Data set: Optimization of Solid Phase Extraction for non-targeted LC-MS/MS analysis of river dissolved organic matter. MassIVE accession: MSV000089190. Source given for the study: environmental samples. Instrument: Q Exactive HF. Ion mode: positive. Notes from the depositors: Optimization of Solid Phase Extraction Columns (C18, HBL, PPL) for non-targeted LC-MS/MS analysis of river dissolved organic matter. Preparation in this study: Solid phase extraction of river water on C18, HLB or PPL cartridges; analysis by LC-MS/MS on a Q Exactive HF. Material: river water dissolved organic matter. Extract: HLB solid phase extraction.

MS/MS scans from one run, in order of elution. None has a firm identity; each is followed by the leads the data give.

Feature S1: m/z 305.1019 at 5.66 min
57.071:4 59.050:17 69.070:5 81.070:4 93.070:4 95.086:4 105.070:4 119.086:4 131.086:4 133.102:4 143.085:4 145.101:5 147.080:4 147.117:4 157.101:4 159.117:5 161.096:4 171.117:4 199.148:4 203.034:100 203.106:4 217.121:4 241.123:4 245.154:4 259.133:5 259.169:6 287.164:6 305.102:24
[M+H]+ of C16H16O6; a weak lead is Oxypeucedanin, CC(C)(O)C(O)COc1c2ccoc2cc2oc(=O)ccc12 or something close to it.
Annotated peaks: 305.102: precursor | 203.034: C11H7O4+ | 161.096: C11H13O+ | 159.117: C12H15+ | 147.080: C10H11O+ | 145.101: C11H13+ | 143.085: C11H11+ | 105.070: C8H9+ | 95.086: C7H11+ | 69.070: C5H9+ | 59.050: C3H7O+ | 57.071: C4H9+
Chance of each structure for C16H16O6 [M+H]+: Oxypeucedanin, CC(C)(O)C(O)COc1c2ccoc2cc2oc(=O)ccc12 (0.18) | other (0.82)

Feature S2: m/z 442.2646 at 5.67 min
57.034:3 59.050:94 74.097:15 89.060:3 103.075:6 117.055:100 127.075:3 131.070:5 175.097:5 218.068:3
Ion C19H40NO10+, likely [M+NH4]+ of C19H36O10; structure open. Likely class: Carboxylic acids and derivatives.
Annotated peaks: 175.097: C8H15O4+ | 131.070: C6H11O3+ | 117.055: C5H9O3+ | 103.075: C5H11O2+ | 59.050: C3H7O+
Chance of each structure for C19H36O10 [M+NH4]+: COC(=O)COCCOCCOCCOCCOCCOCC(=O)OC(C)(C)C (0.13) | other (0.87)

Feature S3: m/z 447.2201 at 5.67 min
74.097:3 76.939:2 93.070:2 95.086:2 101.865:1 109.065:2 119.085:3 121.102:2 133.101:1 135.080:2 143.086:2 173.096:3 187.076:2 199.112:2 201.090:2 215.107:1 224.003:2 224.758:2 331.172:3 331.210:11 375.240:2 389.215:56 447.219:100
Ion C19H36NaO10+, likely [M+Na]+ of C19H36O10; structure open. Another ion of the same compound would help confirm this.
Annotated peaks: 447.219: precursor | 389.215: C17H34NaO8+ | 331.210: C15H32NaO6+ | 173.096: C12H13O+ | 135.080: C9H11O+ | 119.085: C9H11+ | 109.065: C7H9O+
